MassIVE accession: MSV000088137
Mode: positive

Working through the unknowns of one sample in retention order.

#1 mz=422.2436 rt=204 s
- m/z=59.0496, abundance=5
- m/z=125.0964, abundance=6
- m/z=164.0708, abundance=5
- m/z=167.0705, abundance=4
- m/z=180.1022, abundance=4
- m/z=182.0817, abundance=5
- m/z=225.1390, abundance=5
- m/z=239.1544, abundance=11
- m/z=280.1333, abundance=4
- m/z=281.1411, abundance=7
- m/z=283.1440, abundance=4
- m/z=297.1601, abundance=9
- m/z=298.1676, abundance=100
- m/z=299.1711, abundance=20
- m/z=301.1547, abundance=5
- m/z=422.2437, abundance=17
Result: Tentative formulas, best first: C25H32N3O3+ 0.75. Top candidate: [M+H]+ of C25H31N3O3. Assuming C25H32N3O3+: assigned ions: 301.1547 C17H21N2O3+, 297.1601 C18H21N2O2+, 239.1544 C16H19N2+, 225.1390 C15H17N2+, 182.0817 C9H12NO3+, 180.1022 C10H14NO2+, 164.0708 C9H10NO2+, 125.0964 C8H13O+, 59.0496 C3H7O+.

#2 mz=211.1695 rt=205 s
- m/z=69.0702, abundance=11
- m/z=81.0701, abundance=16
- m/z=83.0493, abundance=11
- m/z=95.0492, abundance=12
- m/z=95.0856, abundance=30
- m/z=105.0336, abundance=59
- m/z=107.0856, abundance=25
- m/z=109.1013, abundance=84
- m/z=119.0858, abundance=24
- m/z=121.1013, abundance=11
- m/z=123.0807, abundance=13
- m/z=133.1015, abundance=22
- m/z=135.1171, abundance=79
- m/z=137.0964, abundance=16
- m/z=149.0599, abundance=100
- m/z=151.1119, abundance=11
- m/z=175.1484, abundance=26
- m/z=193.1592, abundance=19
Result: Likely formula C13H22O2 ([M+H]+, ion C13H23O2+). Estimated probability 0.98.
Peak formulas, by exact mass: 193.1592 C13H21O+; 175.1484 C13H19+; 151.1119 C10H15O+; 137.0964 C9H13O+; 135.1171 C10H15+; 133.1015 C10H13+; 123.0807 C8H11O+; 121.1013 C9H13+; 109.1013 C8H13+; 107.0856 C8H11+; 95.0856 C7H11+; 95.0492 C6H7O+; 83.0493 C5H7O+; 81.0701 C6H9+; 69.0702 C5H9+

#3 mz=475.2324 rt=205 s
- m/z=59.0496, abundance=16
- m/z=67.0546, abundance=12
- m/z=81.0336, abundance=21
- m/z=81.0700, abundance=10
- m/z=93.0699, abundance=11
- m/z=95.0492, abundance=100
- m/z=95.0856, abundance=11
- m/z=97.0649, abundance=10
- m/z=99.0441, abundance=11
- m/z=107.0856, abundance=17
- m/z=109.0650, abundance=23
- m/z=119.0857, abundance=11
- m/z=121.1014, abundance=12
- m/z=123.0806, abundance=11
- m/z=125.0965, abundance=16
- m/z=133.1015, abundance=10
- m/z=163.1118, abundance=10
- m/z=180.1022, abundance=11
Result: Likely formula C26H34O8 ([M+H]+, ion C26H35O8+). Estimated probability 0.81.
Peak formulas, by exact mass: 163.1118 C11H15O+; 133.1015 C10H13+; 125.0965 C8H13O+; 123.0806 C8H11O+; 121.1014 C9H13+; 119.0857 C9H11+; 109.0650 C7H9O+; 107.0856 C8H11+; 99.0441 C5H7O2+; 97.0649 C6H9O+; 95.0856 C7H11+; 95.0492 C6H7O+; 93.0699 C7H9+; 81.0700 C6H9+; 81.0336 C5H5O+; 67.0546 C5H7+; 59.0496 C3H7O+

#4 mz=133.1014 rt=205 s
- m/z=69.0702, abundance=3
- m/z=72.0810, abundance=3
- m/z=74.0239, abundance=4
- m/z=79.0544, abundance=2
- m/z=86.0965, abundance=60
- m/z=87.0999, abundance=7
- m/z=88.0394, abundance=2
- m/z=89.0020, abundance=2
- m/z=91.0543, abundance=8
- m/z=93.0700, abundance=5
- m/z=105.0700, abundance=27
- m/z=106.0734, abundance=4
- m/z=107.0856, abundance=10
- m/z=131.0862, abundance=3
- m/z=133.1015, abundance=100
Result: Precursor loses C2H4 to 105.0700, C3H6 to 91.0543. Low-mass fragments fit 107.0856 C8H11+, 105.0700 C8H9+, 93.0700 C7H9+, 91.0543 C7H7+.

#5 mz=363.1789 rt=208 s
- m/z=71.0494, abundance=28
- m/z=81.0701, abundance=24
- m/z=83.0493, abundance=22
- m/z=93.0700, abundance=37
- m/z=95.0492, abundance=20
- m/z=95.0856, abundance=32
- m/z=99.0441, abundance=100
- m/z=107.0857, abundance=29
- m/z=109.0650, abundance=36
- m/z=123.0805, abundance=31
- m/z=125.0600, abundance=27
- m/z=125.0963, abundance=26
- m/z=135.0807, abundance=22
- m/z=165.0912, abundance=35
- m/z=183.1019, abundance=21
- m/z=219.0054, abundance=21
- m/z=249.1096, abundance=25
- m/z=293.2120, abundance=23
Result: Low-mass fragments fit 165.0912 C10H13O2+, 135.0807 C9H11O+, 125.0963 C8H13O+, 125.0600 C7H9O2+, 123.0805 C8H11O+, 109.0650 C7H9O+, 107.0857 C8H11+, 99.0441 C5H7O2+, 95.0856 C7H11+, 95.0492 C6H7O+, 93.0700 C7H9+, 83.0493 C5H7O+, 81.0701 C6H9+, 71.0494 C4H7O+.

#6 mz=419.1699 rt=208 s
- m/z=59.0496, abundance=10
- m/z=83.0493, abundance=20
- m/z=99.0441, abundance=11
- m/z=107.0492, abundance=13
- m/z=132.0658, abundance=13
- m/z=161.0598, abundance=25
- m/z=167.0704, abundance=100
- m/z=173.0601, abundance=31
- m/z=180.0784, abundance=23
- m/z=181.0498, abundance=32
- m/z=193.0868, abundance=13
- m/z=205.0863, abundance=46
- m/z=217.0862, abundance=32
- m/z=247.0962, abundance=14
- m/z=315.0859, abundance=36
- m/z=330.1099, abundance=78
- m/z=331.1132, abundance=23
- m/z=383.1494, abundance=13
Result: [M+H]+ of C22H26O8; best candidate, uncertain: syringaresinol, COc1cc(C2OCC3C(c4cc(OC)c(O)c(OC)c4)OCC23)cc(OC)c1O. Estimated probability 0.63.
Possible structures for C22H26O8 [M+H]+ (probability): syringaresinol, COc1cc(C2OCC3C(c4cc(OC)c(O)c(OC)c4)OCC23)cc(OC)c1O 0.63; none of these 0.37
Peak formulas, by exact mass: 383.1494 C22H23O6+; 330.1099 C18H18O6+•; 315.0859 C17H15O6+; 247.0962 C14H15O4+; 217.0862 C13H13O3+; 205.0863 C12H13O3+; 193.0868 C11H13O3+; 181.0498 C9H9O4+; 180.0784 C10H12O3+•; 173.0601 C11H9O2+; 167.0704 C9H11O3+; 161.0598 C10H9O2+; 107.0492 C7H7O+; 99.0441 C5H7O2+; 83.0493 C5H7O+; 59.0496 C3H7O+

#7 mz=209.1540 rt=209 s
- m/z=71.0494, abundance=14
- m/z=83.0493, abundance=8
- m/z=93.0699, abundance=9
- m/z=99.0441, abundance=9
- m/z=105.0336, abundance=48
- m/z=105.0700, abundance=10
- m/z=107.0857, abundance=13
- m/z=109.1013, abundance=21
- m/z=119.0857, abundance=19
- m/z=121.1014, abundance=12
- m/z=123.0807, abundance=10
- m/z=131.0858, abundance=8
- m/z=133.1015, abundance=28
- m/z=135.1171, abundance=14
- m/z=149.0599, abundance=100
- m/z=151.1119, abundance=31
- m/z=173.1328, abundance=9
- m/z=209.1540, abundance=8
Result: Likely formula C13H20O2 ([M+H]+, ion C13H21O2+). Estimated probability 0.85.
Possible structures for C13H20O2 [M+H]+ (probability): CC(=O)C=CC12OC1(C)CCCC2(C)C 0.13; CC1=CC(=O)CC(C)(C)C1C=CC(C)O 0.06; none of these 0.81
Peak formulas, by exact mass: 209.1540 C13H21O2+ (precursor); 173.1328 C13H17+; 151.1119 C10H15O+; 135.1171 C10H15+; 133.1015 C10H13+; 131.0858 C10H11+; 123.0807 C8H11O+; 121.1014 C9H13+; 119.0857 C9H11+; 109.1013 C8H13+; 107.0857 C8H11+; 105.0700 C8H9+; 105.0336 C7H5O+; 99.0441 C5H7O2+; 93.0699 C7H9+; 83.0493 C5H7O+; 71.0494 C4H7O+

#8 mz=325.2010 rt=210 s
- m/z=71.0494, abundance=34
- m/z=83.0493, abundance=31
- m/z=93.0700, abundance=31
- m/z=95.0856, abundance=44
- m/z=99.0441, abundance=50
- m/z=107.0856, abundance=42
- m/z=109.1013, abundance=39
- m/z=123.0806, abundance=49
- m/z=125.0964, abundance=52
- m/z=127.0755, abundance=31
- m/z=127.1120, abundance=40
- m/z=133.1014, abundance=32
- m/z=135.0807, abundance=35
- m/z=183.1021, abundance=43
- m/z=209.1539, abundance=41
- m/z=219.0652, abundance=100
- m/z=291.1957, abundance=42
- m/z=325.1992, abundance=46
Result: Ion formula C18H29O5+; adduct and structure open. Estimated probability 1.00.
Peak formulas, by exact mass: 325.1992 C18H29O5+ (precursor); 209.1539 C13H21O2+; 183.1021 C10H15O3+; 135.0807 C9H11O+; 133.1014 C10H13+; 127.1120 C8H15O+; 127.0755 C7H11O2+; 125.0964 C8H13O+; 123.0806 C8H11O+; 109.1013 C8H13+; 107.0856 C8H11+; 99.0441 C5H7O2+; 95.0856 C7H11+; 93.0700 C7H9+; 83.0493 C5H7O+; 71.0494 C4H7O+

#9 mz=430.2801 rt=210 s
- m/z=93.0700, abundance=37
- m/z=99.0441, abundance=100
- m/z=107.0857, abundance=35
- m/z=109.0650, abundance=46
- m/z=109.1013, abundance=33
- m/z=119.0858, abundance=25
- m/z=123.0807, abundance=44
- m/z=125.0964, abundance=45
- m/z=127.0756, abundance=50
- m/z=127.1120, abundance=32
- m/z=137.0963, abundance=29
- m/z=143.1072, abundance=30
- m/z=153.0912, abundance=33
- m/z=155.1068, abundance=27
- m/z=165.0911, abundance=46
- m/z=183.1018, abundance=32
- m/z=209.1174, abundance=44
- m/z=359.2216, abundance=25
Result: Best ion formula, uncertain: C22H40NO7+. The call may need more than this one scan. Estimated probability 0.54.
Peak formulas, by exact mass: 359.2216 C22H31O4+; 209.1174 C12H17O3+; 183.1018 C10H15O3+; 165.0911 C10H13O2+; 155.1068 C9H15O2+; 153.0912 C9H13O2+; 143.1072 C8H15O2+; 137.0963 C9H13O+; 127.1120 C8H15O+; 127.0756 C7H11O2+; 125.0964 C8H13O+; 123.0807 C8H11O+; 119.0858 C9H11+; 109.1013 C8H13+; 109.0650 C7H9O+; 107.0857 C8H11+; 99.0441 C5H7O2+; 93.0700 C7H9+

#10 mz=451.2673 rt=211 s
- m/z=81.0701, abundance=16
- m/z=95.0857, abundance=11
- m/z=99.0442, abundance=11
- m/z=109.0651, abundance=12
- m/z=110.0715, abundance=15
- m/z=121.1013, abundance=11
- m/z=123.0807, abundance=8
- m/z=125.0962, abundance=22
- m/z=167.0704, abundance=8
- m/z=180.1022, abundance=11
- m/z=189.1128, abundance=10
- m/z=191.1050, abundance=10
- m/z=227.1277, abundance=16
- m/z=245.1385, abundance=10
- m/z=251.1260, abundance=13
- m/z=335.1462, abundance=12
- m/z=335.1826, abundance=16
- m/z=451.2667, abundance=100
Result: Low-mass fragments fit 125.0962 C8H13O+, 123.0807 C8H11O+, 121.1013 C9H13+, 110.0715 C5H8N3+, 109.0651 C7H9O+, 99.0442 C5H7O2+, 95.0857 C7H11+, 81.0701 C6H9+. Often a marker: 110.0715 (histidine immonium); isomers are possible. Tentative formulas, best first: C23H40NaO7+ 0.39.

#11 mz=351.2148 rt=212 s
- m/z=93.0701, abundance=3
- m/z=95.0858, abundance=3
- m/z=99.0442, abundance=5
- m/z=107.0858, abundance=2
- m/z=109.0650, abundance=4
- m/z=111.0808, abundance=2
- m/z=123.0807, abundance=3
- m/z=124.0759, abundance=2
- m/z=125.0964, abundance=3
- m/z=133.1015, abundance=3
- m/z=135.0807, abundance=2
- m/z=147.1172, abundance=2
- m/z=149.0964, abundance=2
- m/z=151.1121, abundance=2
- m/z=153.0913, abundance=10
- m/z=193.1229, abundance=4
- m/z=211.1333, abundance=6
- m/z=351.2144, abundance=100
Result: Best ion formula, uncertain: C18H32NaO5+. This scan alone may not settle the call. Estimated probability 0.74.
Peak formulas, by exact mass: 351.2144 C18H32NaO5+ (precursor); 211.1333 C12H19O3+; 193.1229 C12H17O2+; 153.0913 C9H13O2+; 151.1121 C10H15O+; 149.0964 C10H13O+; 147.1172 C11H15+; 135.0807 C9H11O+; 133.1015 C10H13+; 125.0964 C8H13O+; 123.0807 C8H11O+; 111.0808 C7H11O+; 109.0650 C7H9O+; 107.0858 C8H11+; 99.0442 C5H7O2+; 95.0858 C7H11+; 93.0701 C7H9+

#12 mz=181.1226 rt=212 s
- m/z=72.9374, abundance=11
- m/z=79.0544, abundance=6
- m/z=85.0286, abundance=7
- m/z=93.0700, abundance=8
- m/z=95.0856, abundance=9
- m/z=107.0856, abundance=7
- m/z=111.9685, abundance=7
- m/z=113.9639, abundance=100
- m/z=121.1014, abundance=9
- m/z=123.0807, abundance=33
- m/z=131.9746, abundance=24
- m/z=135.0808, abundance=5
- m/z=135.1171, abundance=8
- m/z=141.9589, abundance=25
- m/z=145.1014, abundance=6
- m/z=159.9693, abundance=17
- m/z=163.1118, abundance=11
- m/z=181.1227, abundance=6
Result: Likely formula C11H16O2 ([M+H]+, ion C11H17O2+). Some main peaks are unassigned, so the spectrum may be mixed.

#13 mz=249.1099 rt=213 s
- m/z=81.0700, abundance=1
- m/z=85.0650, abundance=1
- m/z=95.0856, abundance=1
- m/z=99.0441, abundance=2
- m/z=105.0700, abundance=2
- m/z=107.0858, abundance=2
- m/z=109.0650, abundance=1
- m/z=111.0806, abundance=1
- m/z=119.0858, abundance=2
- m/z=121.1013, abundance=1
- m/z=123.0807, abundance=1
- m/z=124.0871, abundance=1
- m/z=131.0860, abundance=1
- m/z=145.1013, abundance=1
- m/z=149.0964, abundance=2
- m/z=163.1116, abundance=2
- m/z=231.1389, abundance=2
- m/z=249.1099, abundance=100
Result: Likely formula C12H18O4 ([M+Na]+, ion C12H18NaO4+). This scan alone may not settle the call. Estimated probability 0.75.
Peak formulas, by exact mass: 249.1099 C12H18NaO4+ (precursor); 163.1116 C11H15O+; 149.0964 C10H13O+; 145.1013 C11H13+; 131.0860 C10H11+; 123.0807 C8H11O+; 121.1013 C9H13+; 119.0858 C9H11+; 111.0806 C7H11O+; 109.0650 C7H9O+; 107.0858 C8H11+; 105.0700 C8H9+; 99.0441 C5H7O2+; 95.0856 C7H11+; 85.0650 C5H9O+; 81.0700 C6H9+

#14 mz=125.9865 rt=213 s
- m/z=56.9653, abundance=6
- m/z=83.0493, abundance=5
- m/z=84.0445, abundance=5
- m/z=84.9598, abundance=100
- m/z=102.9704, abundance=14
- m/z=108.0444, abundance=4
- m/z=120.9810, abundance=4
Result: Likely calcium adduct ion: CaC3H4NO2+. Estimated probability 0.65.

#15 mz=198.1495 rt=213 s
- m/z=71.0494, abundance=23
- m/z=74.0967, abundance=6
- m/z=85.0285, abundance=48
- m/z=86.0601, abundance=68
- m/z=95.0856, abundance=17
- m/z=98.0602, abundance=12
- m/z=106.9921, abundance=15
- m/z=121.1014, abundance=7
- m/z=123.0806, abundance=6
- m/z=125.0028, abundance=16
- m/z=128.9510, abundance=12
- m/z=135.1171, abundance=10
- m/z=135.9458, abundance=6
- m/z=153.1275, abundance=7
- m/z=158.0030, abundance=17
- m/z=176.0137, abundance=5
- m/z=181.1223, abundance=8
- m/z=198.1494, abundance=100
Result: Best ion formula, uncertain: C11H20NO2+. Estimated probability 0.81.
Peak formulas, by exact mass: 198.1494 C11H20NO2+ (precursor); 181.1223 C11H17O2+; 153.1275 C10H17O+; 135.1171 C10H15+; 123.0806 C8H11O+; 121.1014 C9H13+; 98.0602 C5H8NO+; 95.0856 C7H11+; 86.0601 C4H8NO+; 85.0285 C4H5O2+; 74.0967 C4H12N+; 71.0494 C4H7O+

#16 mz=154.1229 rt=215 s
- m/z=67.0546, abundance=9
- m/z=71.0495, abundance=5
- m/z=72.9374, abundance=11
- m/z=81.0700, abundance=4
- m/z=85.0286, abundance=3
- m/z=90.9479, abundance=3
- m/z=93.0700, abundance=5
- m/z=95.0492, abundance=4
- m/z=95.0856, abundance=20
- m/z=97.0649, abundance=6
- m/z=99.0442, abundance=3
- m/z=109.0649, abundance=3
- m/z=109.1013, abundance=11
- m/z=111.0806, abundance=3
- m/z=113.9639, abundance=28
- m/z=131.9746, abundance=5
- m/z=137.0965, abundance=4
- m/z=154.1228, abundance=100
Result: Best ion formula, uncertain: C9H16NO+. Estimated probability 0.59.
Peak formulas, by exact mass: 154.1228 C9H16NO+ (precursor); 137.0965 C9H13O+; 111.0806 C7H11O+; 109.1013 C8H13+; 109.0649 C7H9O+; 97.0649 C6H9O+; 95.0856 C7H11+; 95.0492 C6H7O+; 93.0700 C7H9+; 81.0700 C6H9+; 71.0495 C4H7O+; 67.0546 C5H7+

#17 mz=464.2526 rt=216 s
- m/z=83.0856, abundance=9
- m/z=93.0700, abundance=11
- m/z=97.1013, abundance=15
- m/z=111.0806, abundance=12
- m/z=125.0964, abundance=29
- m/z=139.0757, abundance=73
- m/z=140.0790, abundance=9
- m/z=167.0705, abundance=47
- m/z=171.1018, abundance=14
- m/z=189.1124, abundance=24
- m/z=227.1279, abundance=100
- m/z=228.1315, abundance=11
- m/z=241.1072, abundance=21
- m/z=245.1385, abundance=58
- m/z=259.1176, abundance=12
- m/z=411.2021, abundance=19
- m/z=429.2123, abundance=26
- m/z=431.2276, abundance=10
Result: Low-mass fragments fit 171.1018 C9H15O3+, 167.0705 C9H11O3+, 139.0757 C8H11O2+, 125.0964 C8H13O+, 111.0806 C7H11O+, 97.1013 C7H13+, 93.0700 C7H9+, 83.0856 C6H11+.

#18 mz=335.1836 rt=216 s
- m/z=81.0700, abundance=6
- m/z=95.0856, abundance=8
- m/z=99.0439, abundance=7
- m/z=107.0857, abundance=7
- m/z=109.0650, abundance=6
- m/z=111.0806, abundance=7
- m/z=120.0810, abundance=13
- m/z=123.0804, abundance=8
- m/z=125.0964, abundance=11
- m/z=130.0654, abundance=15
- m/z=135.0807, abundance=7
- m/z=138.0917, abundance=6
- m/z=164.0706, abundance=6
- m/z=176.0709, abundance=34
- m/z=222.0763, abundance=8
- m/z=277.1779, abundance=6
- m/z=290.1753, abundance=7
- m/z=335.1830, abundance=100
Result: Low-mass fragments fit 138.0917 C8H12NO+, 135.0807 C9H11O+, 130.0654 C9H8N+, 125.0964 C8H13O+, 123.0804 C8H11O+, 120.0810 C8H10N+, 111.0806 C7H11O+, 109.0650 C7H9O+, 107.0857 C8H11+, 99.0439 C5H7O2+, 95.0856 C7H11+, 81.0700 C6H9+. Often a marker: 130.0654 (indole methylene), 120.0810 (phenylalanine immonium); isomers are possible.

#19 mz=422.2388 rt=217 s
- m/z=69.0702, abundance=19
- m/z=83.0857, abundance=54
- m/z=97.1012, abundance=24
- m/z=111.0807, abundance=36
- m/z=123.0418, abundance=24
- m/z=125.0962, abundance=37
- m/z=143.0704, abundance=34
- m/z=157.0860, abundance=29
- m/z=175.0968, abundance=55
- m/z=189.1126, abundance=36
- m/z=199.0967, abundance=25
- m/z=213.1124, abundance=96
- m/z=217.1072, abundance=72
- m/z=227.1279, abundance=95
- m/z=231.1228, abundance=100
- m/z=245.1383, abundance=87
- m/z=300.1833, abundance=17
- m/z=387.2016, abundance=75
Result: Best ion formula, uncertain: C19H36NO9+.
Peak formulas, by exact mass: 387.2016 C19H31O8+; 245.1383 C12H21O5+; 231.1228 C11H19O5+; 227.1279 C12H19O4+; 217.1072 C10H17O5+; 213.1124 C11H17O4+; 199.0967 C10H15O4+; 189.1126 C9H17O4+; 175.0968 C8H15O4+; 157.0860 C8H13O3+; 143.0704 C7H11O3+; 125.0962 C8H13O+; 111.0807 C7H11O+; 97.1012 C7H13+; 83.0857 C6H11+; 69.0702 C5H9+

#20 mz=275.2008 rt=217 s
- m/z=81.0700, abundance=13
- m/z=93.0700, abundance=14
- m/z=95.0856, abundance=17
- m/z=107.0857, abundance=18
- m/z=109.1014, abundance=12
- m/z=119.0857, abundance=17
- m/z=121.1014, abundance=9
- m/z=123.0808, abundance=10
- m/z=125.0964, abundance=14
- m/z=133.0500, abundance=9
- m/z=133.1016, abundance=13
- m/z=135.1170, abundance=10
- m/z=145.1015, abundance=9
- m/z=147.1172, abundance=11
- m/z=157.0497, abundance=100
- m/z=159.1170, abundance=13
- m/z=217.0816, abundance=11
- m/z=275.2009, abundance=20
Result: Ion formula C18H27O2+; adduct and structure open. This ion alone may not settle the call. Estimated probability 0.96.
Peak formulas, by exact mass: 275.2009 C18H27O2+ (precursor); 159.1170 C12H15+; 147.1172 C11H15+; 145.1015 C11H13+; 135.1170 C10H15+; 133.1016 C10H13+; 125.0964 C8H13O+; 123.0808 C8H11O+; 121.1014 C9H13+; 119.0857 C9H11+; 109.1014 C8H13+; 107.0857 C8H11+; 95.0856 C7H11+; 93.0700 C7H9+; 81.0700 C6H9+

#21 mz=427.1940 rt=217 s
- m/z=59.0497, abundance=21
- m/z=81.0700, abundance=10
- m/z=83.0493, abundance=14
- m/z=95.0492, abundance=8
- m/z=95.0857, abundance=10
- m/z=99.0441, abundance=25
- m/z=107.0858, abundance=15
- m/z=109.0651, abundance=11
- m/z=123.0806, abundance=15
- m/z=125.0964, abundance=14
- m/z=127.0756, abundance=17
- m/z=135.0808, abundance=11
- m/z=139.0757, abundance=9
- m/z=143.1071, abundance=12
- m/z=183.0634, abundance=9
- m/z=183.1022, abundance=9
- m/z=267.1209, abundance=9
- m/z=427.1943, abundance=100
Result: Best ion formula, uncertain: C19H32NaO9+. This scan alone may not settle the call. Estimated probability 0.70.
Peak formulas, by exact mass: 427.1943 C19H32NaO9+ (precursor); 267.1209 C12H20NaO5+; 183.1022 C10H15O3+; 183.0634 C7H12NaO4+; 143.1071 C8H15O2+; 139.0757 C8H11O2+; 135.0808 C9H11O+; 127.0756 C7H11O2+; 125.0964 C8H13O+; 123.0806 C8H11O+; 109.0651 C7H9O+; 107.0858 C8H11+; 99.0441 C5H7O2+; 95.0857 C7H11+; 95.0492 C6H7O+; 83.0493 C5H7O+; 81.0700 C6H9+; 59.0497 C3H7O+

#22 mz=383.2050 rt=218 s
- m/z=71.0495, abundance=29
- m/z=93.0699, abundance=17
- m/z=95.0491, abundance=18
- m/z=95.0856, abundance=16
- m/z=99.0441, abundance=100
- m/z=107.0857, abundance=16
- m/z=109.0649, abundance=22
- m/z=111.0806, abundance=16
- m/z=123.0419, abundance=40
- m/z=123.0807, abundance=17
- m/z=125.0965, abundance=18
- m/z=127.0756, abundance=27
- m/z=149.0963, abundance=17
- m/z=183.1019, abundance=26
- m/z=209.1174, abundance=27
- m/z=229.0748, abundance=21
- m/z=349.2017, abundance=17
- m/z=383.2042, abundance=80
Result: Best ion formula, uncertain: C18H32NaO7+. The call may need more than this one scan. Estimated probability 0.65.
Possible structures for C18H32O7 [M+Na]+ (probability): Tributyl citrate, CCCCOC(=O)CC(O)(CC(=O)OCCCC)C(=O)OCCCC 0.43; none of these 0.57
Peak formulas, by exact mass: 383.2042 C18H32NaO7+ (precursor); 209.1174 C12H17O3+; 183.1019 C10H15O3+; 149.0963 C10H13O+; 127.0756 C7H11O2+; 125.0965 C8H13O+; 123.0807 C8H11O+; 123.0419 C5H8NaO2+; 111.0806 C7H11O+; 109.0649 C7H9O+; 107.0857 C8H11+; 99.0441 C5H7O2+; 95.0856 C7H11+; 95.0491 C6H7O+; 93.0699 C7H9+; 71.0495 C4H7O+

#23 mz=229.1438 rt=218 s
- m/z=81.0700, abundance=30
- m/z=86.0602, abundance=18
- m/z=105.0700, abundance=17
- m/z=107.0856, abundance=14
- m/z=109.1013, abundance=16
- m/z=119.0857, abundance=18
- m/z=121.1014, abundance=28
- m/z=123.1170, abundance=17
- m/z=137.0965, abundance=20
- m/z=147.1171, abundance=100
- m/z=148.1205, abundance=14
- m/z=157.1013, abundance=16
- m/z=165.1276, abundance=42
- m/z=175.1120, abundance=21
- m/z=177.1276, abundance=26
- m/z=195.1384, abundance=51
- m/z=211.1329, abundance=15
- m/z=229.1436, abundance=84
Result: A weak lead: FA 12:2;O2, C12H20O4, [M+H]+. Estimated probability 0.66.
Peak formulas, by exact mass: 229.1436 C12H21O4+ (precursor); 211.1329 C12H19O3+; 175.1120 C12H15O+; 165.1276 C11H17O+; 157.1013 C12H13+; 147.1171 C11H15+; 137.0965 C9H13O+; 123.1170 C9H15+; 121.1014 C9H13+; 119.0857 C9H11+; 109.1013 C8H13+; 107.0856 C8H11+; 105.0700 C8H9+; 81.0700 C6H9+

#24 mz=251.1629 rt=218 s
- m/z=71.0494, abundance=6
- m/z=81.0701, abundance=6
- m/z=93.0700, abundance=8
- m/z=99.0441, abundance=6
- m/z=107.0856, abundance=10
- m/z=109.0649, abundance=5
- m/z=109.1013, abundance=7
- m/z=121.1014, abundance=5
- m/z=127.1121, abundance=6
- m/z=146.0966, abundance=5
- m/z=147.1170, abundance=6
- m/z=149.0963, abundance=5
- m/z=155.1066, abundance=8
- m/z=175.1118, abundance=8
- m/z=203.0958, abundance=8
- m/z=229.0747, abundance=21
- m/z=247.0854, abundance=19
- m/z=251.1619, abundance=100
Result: Best ion formula, uncertain: C13H24NaO3+. This scan alone may not settle the call. Estimated probability 0.64.
Peak formulas, by exact mass: 251.1619 C13H24NaO3+ (precursor); 155.1066 C9H15O2+; 149.0963 C10H13O+; 147.1170 C11H15+; 127.1121 C8H15O+; 121.1014 C9H13+; 109.1013 C8H13+; 109.0649 C7H9O+; 107.0856 C8H11+; 99.0441 C5H7O2+; 93.0700 C7H9+; 81.0701 C6H9+; 71.0494 C4H7O+

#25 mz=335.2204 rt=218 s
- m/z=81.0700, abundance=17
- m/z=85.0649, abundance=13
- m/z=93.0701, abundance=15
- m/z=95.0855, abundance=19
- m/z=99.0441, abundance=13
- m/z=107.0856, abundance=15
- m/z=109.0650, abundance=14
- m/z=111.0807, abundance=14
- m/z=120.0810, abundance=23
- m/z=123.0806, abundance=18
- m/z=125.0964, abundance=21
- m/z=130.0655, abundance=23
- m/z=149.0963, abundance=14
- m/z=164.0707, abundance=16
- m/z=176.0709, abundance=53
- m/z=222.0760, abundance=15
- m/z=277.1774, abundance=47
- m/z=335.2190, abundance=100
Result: Low-mass fragments fit 149.0963 C10H13O+, 130.0655 C9H8N+, 125.0964 C8H13O+, 123.0806 C8H11O+, 120.0810 C8H10N+, 111.0807 C7H11O+, 109.0650 C7H9O+, 107.0856 C8H11+, 99.0441 C5H7O2+, 95.0855 C7H11+, 93.0701 C7H9+, 85.0649 C5H9O+, 81.0700 C6H9+. Often a marker: 130.0655 (indole methylene), 120.0810 (phenylalanine immonium); isomers are possible.
